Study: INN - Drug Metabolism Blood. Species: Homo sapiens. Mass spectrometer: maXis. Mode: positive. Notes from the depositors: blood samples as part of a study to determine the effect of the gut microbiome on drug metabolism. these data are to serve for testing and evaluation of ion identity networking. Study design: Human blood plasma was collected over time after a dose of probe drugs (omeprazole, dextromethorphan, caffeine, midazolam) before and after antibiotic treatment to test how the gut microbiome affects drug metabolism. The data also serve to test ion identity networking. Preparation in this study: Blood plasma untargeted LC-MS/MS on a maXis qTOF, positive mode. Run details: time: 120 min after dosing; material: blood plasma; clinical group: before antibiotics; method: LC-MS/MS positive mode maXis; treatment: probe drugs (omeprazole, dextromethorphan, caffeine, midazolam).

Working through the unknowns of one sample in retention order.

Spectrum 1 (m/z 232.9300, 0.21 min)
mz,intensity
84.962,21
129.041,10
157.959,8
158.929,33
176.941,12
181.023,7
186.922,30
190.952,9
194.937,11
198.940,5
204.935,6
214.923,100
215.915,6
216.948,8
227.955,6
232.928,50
Reads as inorganic or metal-containing ion. A better scan would help confirm this. Confidence 0.74.

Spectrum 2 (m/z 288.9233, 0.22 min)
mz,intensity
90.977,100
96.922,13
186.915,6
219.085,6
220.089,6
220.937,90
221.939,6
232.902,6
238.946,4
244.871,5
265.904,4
Reads as inorganic or metal-containing ion. Confidence 0.80.

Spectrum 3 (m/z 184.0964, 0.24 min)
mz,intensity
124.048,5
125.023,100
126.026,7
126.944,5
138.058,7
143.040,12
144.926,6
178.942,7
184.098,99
Formula candidates: C9H14NO3+ (35% of fragment height). Precursor loses C3H9N to 125.023.
